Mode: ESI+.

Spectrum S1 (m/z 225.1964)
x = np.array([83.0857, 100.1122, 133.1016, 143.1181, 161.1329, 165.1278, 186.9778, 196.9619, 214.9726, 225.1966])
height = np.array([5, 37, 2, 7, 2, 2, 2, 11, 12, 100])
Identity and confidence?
Fragments with one fitting formula: 165.1278 C11H17O+, 143.1181 C7H15N2O+, 100.1122 C6H14N+, 83.0857 C6H11+. Formula: undetermined. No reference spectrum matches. Retention 8.5 min.

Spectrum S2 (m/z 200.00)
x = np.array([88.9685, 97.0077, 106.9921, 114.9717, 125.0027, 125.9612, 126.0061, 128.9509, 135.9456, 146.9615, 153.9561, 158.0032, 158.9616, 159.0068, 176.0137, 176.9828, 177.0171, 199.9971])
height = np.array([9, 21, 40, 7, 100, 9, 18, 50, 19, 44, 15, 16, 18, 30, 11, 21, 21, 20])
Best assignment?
Likely inorganic or metal-containing ion. Retention 8.5 min.

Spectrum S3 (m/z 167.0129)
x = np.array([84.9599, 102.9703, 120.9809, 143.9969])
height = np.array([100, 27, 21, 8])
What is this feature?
Likely inorganic or metal-containing ion. Retention 8.2 min.

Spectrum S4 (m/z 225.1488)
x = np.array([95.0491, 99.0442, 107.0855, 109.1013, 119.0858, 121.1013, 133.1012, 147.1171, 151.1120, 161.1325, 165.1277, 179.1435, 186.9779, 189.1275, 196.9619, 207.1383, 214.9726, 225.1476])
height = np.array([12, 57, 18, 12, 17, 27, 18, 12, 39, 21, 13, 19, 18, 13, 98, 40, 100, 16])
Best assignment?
Fragments with one fitting formula: 165.1277 C11H17O+, 161.1325 C12H17+, 151.1120 C10H15O+, 147.1171 C11H15+, 133.1012 C10H13+, 121.1013 C9H13+, 119.0858 C9H11+, 109.1013 C8H13+, 107.0855 C8H11+, 99.0442 C5H7O2+. Formula: undetermined. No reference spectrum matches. Retention 8.4 min.

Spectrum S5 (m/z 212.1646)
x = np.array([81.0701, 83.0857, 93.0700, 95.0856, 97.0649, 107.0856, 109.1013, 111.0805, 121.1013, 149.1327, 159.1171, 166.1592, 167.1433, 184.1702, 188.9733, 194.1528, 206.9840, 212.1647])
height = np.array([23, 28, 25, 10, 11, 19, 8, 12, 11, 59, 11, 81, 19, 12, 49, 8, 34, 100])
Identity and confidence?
Fragments with one fitting formula: 167.1433 C11H19O+, 166.1592 C11H20N+, 149.1327 C11H17+, 121.1013 C9H13+, 111.0805 C7H11O+, 109.1013 C8H13+, 107.0856 C8H11+, 97.0649 C6H9O+, 95.0856 C7H11+, 93.0700 C7H9+, 83.0857 C6H11+, 81.0701 C6H9+. Formula: undetermined. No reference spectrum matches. Retention 8.3 min.

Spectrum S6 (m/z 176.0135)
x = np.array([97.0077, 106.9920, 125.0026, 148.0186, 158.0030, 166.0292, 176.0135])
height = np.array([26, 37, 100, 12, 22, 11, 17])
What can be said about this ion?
Formula: undetermined. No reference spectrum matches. Retention 8.3 min.

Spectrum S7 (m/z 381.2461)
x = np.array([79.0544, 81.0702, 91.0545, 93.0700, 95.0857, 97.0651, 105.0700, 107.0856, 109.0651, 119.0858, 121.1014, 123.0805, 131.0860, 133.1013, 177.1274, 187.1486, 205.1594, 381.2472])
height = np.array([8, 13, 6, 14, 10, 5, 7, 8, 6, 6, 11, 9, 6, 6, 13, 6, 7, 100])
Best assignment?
Fragments with one fitting formula: 133.1013 C10H13+, 131.0860 C10H11+, 123.0805 C8H11O+, 121.1014 C9H13+, 119.0858 C9H11+, 109.0651 C7H9O+, 107.0856 C8H11+, 105.0700 C8H9+, 97.0651 C6H9O+, 95.0857 C7H11+, 93.0700 C7H9+, 91.0545 C7H7+, 81.0702 C6H9+, 79.0544 C6H7+. Commonly read as 91.0545 (benzyl or tropylium), though other structures fit. Formula: undetermined. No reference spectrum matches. Retention 8.2 min.

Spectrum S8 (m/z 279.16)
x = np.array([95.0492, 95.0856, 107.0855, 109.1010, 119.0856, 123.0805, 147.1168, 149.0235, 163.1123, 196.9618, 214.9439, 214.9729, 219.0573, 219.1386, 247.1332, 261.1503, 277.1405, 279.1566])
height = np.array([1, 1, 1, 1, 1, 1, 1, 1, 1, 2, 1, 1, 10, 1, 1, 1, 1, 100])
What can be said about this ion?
Fragments with one fitting formula: 163.1123 C11H15O+, 147.1168 C11H15+, 123.0805 C8H11O+, 119.0856 C9H11+, 109.1010 C8H13+, 107.0855 C8H11+, 95.0856 C7H11+, 95.0492 C6H7O+. Formula: undetermined. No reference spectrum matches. Retention 8.4 min.

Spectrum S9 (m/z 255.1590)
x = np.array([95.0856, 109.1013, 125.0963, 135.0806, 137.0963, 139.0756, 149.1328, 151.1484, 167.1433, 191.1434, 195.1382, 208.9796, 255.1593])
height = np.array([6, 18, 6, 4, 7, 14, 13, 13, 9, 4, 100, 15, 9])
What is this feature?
Fragments with one fitting formula: 167.1433 C11H19O+, 151.1484 C11H19+, 149.1328 C11H17+, 137.0963 C9H13O+, 125.0963 C8H13O+, 109.1013 C8H13+, 95.0856 C7H11+. Formula: undetermined. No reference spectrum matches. Retention 8.4 min.

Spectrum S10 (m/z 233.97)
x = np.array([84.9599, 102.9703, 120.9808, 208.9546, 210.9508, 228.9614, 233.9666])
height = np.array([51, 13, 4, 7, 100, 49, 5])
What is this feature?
Likely inorganic or metal-containing ion. Retention 8.4 min.

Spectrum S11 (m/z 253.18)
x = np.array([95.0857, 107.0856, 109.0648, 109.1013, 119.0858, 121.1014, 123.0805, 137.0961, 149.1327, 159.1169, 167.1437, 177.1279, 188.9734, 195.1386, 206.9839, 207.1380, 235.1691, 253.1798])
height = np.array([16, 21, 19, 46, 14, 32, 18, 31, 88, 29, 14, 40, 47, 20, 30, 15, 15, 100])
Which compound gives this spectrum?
Fragments with one fitting formula: 167.1437 C11H19O+, 149.1327 C11H17+, 137.0961 C9H13O+, 123.0805 C8H11O+, 121.1014 C9H13+, 119.0858 C9H11+, 109.1013 C8H13+, 109.0648 C7H9O+, 107.0856 C8H11+, 95.0857 C7H11+. Formula: undetermined. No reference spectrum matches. Retention 8.4 min.

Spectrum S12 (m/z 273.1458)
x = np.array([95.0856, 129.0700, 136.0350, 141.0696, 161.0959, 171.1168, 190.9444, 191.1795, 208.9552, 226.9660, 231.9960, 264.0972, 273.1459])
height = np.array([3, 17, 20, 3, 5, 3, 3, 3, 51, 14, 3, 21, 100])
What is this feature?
Fragments with one fitting formula: 95.0856 C7H11+. Formula: undetermined. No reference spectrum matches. Retention 8.2 min.

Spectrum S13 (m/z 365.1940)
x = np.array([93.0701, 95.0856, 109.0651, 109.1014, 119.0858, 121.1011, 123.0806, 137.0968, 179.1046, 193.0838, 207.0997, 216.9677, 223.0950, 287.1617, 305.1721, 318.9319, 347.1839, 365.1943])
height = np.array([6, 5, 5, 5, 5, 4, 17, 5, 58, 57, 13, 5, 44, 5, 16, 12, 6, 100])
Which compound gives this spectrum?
Fragments with one fitting formula: 137.0968 C9H13O+, 123.0806 C8H11O+, 121.1011 C9H13+, 119.0858 C9H11+, 109.1014 C8H13+, 109.0651 C7H9O+, 95.0856 C7H11+, 93.0701 C7H9+. Formula: undetermined. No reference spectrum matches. Retention 8.4 min.

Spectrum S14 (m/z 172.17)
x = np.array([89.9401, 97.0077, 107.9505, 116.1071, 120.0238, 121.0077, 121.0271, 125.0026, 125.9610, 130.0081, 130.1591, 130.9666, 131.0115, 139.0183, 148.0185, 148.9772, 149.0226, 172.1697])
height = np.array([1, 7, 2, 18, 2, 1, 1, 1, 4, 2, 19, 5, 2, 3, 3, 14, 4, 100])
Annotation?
Fragments with one fitting formula: 130.1591 C8H20N+, 116.1071 C6H14NO+. Formula: undetermined. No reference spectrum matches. Retention 8.3 min.

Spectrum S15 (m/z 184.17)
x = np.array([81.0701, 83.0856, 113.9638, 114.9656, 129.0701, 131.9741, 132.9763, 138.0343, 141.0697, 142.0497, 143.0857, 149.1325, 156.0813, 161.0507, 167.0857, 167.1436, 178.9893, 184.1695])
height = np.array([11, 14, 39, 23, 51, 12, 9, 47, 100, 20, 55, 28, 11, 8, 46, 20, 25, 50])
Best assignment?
Fragments with one fitting formula: 167.1436 C11H19O+, 83.0856 C6H11+, 81.0701 C6H9+. Formula: undetermined. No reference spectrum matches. Retention 8.3 min.

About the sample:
Mass spectrometer: Q-Exactive
Preparation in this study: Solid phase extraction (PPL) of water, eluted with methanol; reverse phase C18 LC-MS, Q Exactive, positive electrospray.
Extract: filtered (DOM)
Run type: medium control
Material: culture dissolved organic matter
Title: Pseudonitzschia Metabolomes
